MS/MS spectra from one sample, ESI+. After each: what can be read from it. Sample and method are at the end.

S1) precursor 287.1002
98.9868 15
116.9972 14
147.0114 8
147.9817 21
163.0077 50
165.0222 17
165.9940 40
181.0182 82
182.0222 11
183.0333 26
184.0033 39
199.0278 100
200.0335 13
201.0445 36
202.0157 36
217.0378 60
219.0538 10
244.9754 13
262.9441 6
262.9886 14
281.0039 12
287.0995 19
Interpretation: Probably not a sample metabolite as such: calcium adduct ion, CaC7H20N4O4Na+. Confidence 0.55. Retention time: 2.1 min.

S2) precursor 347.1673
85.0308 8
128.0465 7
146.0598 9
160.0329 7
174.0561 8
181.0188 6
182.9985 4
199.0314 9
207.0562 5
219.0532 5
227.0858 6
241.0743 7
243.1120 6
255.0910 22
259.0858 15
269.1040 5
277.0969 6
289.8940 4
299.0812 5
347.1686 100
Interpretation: Ion formula probably C14H28NaO8+. Another ion of the same compound would help confirm this. Retention time: 2.9 min.

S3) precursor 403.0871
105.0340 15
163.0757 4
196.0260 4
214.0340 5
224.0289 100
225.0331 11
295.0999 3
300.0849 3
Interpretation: Candidate ion formulas, none certain: C10H20N4O11P+, score 0.12. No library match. Retention time: 1.5 min.

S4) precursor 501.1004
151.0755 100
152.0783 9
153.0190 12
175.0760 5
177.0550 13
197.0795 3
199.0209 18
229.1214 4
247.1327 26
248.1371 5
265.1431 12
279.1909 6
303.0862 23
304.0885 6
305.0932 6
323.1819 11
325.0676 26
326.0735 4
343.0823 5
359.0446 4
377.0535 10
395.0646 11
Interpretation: Ion formula probably C22H22NaO12+. Confidence 0.67. Retention time: 3.7 min.
Chance of each structure for C22H22O12 [M+Na]+: Hesperetin 7-O-glucuronide, COc1ccc(C2CC(=O)c3c(O)cc(OC4OC(C(=O)O)C(O)C(O)C4O)cc3O2)cc1O, p=16%; Hesperetin 3'-O-glucuronide, COc1ccc(C2CC(=O)c3c(O)cc(O)cc3O2)cc1OC1OC(C(=O)O)C(O)C(O)C1O, p=9%; COc1cc(C2CC(=O)c3c(O)cc(OC4OC(C(=O)O)C(O)C(O)C4O)cc3O2)ccc1O (in silico), p=3%; other, p=72%
Peak formulas, by exact mass: 395.0646 C17H15O11+ (loss of C5H7NaO); 377.0535 C17H13O10+ (loss of C5H9NaO2); 325.0676 C16H14NaO6+ (loss of C6H8O6); 199.0209 C6H8NaO6+; 177.0550 C10H9O3+; 175.0760 C11H11O2+; 153.0190 C7H5O4+; 151.0755 C9H11O2+

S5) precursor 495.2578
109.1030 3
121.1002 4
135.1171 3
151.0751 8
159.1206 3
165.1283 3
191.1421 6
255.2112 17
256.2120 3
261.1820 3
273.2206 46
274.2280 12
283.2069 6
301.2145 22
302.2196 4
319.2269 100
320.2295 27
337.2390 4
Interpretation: Ion formula probably C26H39O9+. Confidence 0.62. Retention time: 4.4 min.
Chance of each structure for C26H38O9 [M+H]+: CC12CCC3C(CCC4C(C)(C(=O)OC5OC(C(=O)O)C(O)C(O)C5O)CCCC34C)(CC1=O)C2 (in silico), p=11%; other, p=89%
Peak formulas, by exact mass: 337.2390 C20H33O4+ (loss of C6H6O5); 319.2269 C20H31O3+ (loss of C6H8O6); 301.2145 C20H29O2+ (loss of C6H10O7); 283.2069 C20H27O+; 273.2206 C19H29O+; 255.2112 C19H27+; 191.1421 C13H19O+; 151.0751 C9H11O2+; 121.1002 C9H13+

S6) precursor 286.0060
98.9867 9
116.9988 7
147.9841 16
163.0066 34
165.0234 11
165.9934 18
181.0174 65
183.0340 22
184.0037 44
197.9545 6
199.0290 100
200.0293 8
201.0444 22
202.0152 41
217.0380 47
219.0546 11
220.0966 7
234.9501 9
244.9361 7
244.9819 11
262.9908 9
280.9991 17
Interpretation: Probably not a sample metabolite as such: calcium adduct ion, CaC9H12NO5S+. Confidence 0.56. Retention time: 2.2 min.

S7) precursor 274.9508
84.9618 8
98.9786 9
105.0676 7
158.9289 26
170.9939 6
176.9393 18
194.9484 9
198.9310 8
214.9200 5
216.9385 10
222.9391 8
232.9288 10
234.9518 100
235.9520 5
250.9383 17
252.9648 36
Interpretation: Likely inorganic or metal-containing ion. Confidence 0.80. Retention time: 4.5 min.

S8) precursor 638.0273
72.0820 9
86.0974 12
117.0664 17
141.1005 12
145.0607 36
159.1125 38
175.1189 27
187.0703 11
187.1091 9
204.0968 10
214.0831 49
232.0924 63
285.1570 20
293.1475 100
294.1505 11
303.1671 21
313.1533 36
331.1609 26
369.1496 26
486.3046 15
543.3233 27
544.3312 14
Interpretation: Low-mass fragments fit 86.0974 C5H12N+, 72.0820 C4H10N+. No formula scored well. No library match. Retention time: 3.6 min.

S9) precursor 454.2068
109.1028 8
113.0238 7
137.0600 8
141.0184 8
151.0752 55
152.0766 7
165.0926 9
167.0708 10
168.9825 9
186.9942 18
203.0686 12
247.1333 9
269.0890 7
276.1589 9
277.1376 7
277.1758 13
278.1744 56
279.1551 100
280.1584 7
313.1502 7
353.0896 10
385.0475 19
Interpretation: C22H32NO9+; most likely C22H31NO9 as [M+H]+. No structure assigned. A better scan would help confirm this. Confidence 0.86. Retention time: 3.9 min.
Chance of each structure for C22H31NO9 [M+H]+: O=C(O)C1OC(Oc2cc(CCCCC(=O)N3CCCCC3)ccc2O)C(O)C(O)C1O (in silico), p=7%; O=C(O)C1OC(Oc2ccc(CCCCC(=O)N3CCCCC3)cc2O)C(O)C(O)C1O (in silico), p=7%; other, p=86%
Peak formulas, by exact mass: 353.0896 C16H17O9+ (loss of C6H15N); 313.1502 C12H25O9+ (loss of C10H7N); 278.1744 C16H24NO3+ (loss of C6H8O6); 276.1589 C16H22NO3+ (loss of C6H10O6); 269.0890 C9H17O9+ (loss of C13H15N); 247.1333 C15H19O3+; 203.0686 C12H11O3+; 167.0708 C9H11O3+; 165.0926 C10H13O2+; 151.0752 C9H11O2+; 141.0184 C6H5O4+; 137.0600 C8H9O2+; 113.0238 C5H5O3+; 109.1028 C8H13+

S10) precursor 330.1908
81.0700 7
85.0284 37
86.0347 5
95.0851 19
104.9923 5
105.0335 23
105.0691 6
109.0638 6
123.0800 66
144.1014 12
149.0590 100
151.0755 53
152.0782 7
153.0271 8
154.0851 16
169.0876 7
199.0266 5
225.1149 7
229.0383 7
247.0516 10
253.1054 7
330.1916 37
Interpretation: A weak lead: CAR 9:2;O2, C16H27NO6, [M+H]+. Confidence 0.51. Retention time: 2.7 min.
Peak formulas, by exact mass: 330.1916 C16H28NO6+ (precursor); 253.1054 C13H17O5+ (loss of C3H11NO); 169.0876 C9H13O3+ (loss of C7H15NO3); 154.0851 C8H12NO2+ (loss of C8H16O4); 151.0755 C9H11O2+ (loss of C7H17NO4); 149.0590 C9H9O2+ (loss of C7H19NO4); 144.1014 C7H14NO2+ (loss of C9H14O4); 123.0800 C8H11O+; 109.0638 C7H9O+; 105.0691 C8H9+; 105.0335 C7H5O+; 95.0851 C7H11+; 85.0284 C4H5O2+; 81.0700 C6H9+

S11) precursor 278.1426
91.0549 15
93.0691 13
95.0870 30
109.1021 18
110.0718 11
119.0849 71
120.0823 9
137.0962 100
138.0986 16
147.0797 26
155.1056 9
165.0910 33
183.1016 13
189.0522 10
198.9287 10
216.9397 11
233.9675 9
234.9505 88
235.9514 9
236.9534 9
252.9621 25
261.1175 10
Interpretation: C12H24NO4S+; most likely C12H20O4S as [M+NH4]+. No structure assigned. Confidence 0.77. Retention time: 3.0 min.
Peak formulas, by exact mass: 261.1175 C12H21O4S+ (loss of NH3); 183.1016 C10H15O3+ (loss of C2H9NOS); 165.0910 C10H13O2+ (loss of C2H11NO2S); 155.1056 C9H15O2+ (loss of C3H9NO2S); 147.0797 C10H11O+ (loss of C2H13NO3S); 137.0962 C9H13O+ (loss of C3H11NO3S); 119.0849 C9H11+ (loss of C3H13NO4S); 109.1021 C8H13+ (loss of C4H11NO4S); 95.0870 C7H11+ (loss of C5H13NO4S); 93.0691 C7H9+ (loss of C5H15NO4S); 91.0549 C7H7+ (loss of C5H17NO4S)

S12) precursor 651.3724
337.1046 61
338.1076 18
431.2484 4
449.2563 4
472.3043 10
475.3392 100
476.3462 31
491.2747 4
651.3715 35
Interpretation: C33H56NaO11+; most likely C33H56O11 as [M+Na]+. No structure assigned. Confidence 0.89. Retention time: 4.8 min.
Chance of each structure for C33H56O11 [M+Na]+: CC(CC(CC(C)(C)O)OC1OC(C(=O)O)C(O)C(O)C1O)C1CCC2C3C(O)CC4CC(O)CCC4(C)C3CC(O)C12C, p=10%; other, p=90%
Peak formulas, by exact mass: 651.3715 C33H56NaO11+ (precursor); 475.3392 C27H48NaO5+ (loss of C6H8O6)

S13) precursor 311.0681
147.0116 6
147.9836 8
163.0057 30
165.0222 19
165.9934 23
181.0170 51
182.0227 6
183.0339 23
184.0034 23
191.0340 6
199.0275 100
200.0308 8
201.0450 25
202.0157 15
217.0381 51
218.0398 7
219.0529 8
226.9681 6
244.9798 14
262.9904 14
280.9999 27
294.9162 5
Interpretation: Candidate ion formulas, none certain: C13H15N2O5S+, score 0.09. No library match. Retention time: 2.3 min.

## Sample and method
Source: Homo sapiens
Acquired on: impact
Clinical group: non-type 1 diabetes
Method: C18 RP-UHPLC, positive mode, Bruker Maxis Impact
Material: Urine
Title: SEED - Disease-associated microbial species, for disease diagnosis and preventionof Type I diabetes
Keywords: SEED Grants, GNPS, Metabolomics, Type 1 Diabetes
